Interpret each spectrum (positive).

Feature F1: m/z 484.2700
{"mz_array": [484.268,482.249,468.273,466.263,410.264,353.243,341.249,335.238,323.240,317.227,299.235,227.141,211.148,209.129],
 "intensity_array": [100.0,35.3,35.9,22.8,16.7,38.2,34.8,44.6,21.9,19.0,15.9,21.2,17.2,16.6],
 "annotation": ["C25H42NO6S+ precursor","","","C25H40NO5S+ (loss of H2O)","","C24H33O2+","C20H37O2S+","","","","","C16H19O+","","C16H17+"]}
Interpretation: Best ion formula, uncertain: C25H42NO6S+. Estimated probability 0.52. Observed at 244 s.

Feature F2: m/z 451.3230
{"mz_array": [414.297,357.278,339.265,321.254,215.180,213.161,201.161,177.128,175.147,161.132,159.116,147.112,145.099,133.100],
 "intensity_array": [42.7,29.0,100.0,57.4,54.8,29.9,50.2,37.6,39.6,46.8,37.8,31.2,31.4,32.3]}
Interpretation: Likely Glycoursodeoxycholic acid, CC(CCC(=O)NCC(=O)O)C1CCC2C3C(O)CC4CC(O)CCC4(C)C3CCC12C (C26H43NO5, [M+H]+). Class: Steroids and steroid derivatives. What was isolated is the M+1 isotope of that ion. Estimated probability 0.78. Observed at 268 s.

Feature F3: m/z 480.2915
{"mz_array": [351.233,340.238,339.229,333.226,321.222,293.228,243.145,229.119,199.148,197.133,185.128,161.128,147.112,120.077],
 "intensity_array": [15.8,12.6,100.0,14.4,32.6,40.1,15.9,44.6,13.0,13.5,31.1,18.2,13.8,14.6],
 "annotation": ["C17H35O7+","","C23H31O2+","C17H33O6+","","C15H33O5+","","C15H17O2+","C15H19+","","","","",""]}
Interpretation: Best ion formula, uncertain: C26H42NO7+. Estimated probability 0.56. Observed at 208 s.

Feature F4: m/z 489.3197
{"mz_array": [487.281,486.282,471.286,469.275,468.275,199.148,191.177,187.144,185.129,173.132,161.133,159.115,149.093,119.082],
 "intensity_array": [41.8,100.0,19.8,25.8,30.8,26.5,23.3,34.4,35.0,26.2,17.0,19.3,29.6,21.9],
 "annotation": ["","","","","","C15H19+","","","","C13H17+","","C12H15+","",""]}
Interpretation: Best ion formula, uncertain: C27H46NaO6+. This ion alone may not settle the call. Estimated probability 0.53. Observed at 269 s.

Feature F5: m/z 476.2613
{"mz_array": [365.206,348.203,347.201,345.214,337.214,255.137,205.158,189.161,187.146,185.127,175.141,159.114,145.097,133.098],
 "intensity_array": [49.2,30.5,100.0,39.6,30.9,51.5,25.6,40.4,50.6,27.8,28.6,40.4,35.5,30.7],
 "annotation": ["C24H29O3+","","","","C23H29O2+","C17H19O2+","C14H21O+","C14H21+","C14H19+","","","C12H15+","",""]}
Interpretation: Best ion formula, uncertain: C26H38NO7+. Estimated probability 0.53. Observed at 248 s.

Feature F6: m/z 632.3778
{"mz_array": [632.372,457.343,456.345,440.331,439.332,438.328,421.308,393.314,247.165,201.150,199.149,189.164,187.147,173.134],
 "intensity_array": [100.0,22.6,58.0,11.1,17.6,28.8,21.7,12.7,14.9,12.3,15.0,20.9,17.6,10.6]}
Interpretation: Neutral losses: C6H8O6 to 456.345. Observed at 227 s.

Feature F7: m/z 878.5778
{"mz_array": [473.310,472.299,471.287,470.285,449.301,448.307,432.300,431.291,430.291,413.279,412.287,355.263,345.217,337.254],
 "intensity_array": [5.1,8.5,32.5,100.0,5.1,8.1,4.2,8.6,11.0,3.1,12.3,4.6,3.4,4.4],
 "annotation": ["","","","","","","","","","","C19H42NO8+","C24H35O2+","","C17H37O6+"]}
Interpretation: Ion C50H81NNaO10+, likely [M+Na]+ of C50H81NO10; structure open. This ion alone may not settle the call. Estimated probability 0.83. Observed at 299 s.

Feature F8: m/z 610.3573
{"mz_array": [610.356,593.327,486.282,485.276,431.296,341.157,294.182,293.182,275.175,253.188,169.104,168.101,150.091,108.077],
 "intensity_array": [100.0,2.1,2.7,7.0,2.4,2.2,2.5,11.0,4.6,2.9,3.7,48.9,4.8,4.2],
 "annotation": ["C33H48N5O6+ precursor","C33H45N4O6+ (loss of NH3)","","","C24H39N4O3+","C18H21N4O3+","C20H24NO+","","","C14H25N2O2+","","C9H14NO2+","C9H12NO+",""]}
Interpretation: Best ion formula, uncertain: C33H48N5O6+. Estimated probability 0.52. Observed at 242 s.

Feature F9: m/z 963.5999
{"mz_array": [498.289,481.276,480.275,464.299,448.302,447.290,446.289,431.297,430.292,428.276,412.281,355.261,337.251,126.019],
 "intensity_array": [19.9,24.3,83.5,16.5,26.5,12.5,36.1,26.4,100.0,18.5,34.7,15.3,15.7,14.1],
 "annotation": ["C22H44NO11+","","","C26H42NO6+","C26H42NO5+","","C26H40NO5+","","C26H40NO4+","C26H38NO4+","C26H38NO3+","C24H35O2+","C24H33O+",""]}
Interpretation: Best ion formula, uncertain: C52H87N2O14+. This ion alone may not settle the call. Estimated probability 0.67. Observed at 265 s.

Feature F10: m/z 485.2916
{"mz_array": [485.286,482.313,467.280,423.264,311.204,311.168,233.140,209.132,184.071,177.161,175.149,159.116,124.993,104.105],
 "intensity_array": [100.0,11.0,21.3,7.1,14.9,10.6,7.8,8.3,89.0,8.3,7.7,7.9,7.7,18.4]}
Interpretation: Neutral losses: H2O to 467.280. Small ions: 159.116 C12H15+, 104.105 C5H14NO+. Often a marker: 104.105 (choline); isomers are possible. Observed at 337 s.

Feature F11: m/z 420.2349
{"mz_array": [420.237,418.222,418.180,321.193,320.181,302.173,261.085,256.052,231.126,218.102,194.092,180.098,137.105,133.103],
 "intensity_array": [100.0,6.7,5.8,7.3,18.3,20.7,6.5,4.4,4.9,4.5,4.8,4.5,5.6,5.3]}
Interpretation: Unassigned. Observed at 203 s.

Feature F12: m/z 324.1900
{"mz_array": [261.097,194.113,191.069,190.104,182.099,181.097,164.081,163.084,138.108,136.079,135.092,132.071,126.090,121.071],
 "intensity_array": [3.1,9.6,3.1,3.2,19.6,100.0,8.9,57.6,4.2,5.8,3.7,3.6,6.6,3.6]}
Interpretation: Candidate ion formulas, none certain: C16H26N3O4+, score 0.30. Observed at 173 s.

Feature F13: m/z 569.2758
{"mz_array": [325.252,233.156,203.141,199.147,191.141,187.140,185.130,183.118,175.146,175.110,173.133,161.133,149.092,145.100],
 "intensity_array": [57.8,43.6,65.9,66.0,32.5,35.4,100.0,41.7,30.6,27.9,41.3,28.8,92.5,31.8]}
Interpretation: No confident match or formula. Observed at 235 s.

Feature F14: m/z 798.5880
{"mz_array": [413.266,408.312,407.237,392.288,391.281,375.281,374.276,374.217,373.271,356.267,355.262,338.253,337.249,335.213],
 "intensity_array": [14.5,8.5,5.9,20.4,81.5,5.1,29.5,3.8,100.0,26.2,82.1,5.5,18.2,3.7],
 "annotation": ["C26H37O4+","","","","C24H39O4+","","","","C24H37O3+","","C24H35O2+","","C24H33O+",""]}
Interpretation: Best ion formula, uncertain: C48H80NO8+. This ion alone may not settle the call. Estimated probability 0.62. Observed at 319 s.

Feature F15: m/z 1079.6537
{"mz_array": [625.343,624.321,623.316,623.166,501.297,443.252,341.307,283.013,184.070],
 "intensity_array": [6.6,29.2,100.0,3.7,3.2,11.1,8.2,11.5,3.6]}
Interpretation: Best ion formula, uncertain: C50H101N2O18P2+. This ion alone may not settle the call. Observed at 406 s.

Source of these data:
Source given for the study: animalia
Mass spectrometer: maXis
Preparation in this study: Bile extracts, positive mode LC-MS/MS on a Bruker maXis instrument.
Method: positive mode LC-MS/MS, maXis
Material: bile
Study: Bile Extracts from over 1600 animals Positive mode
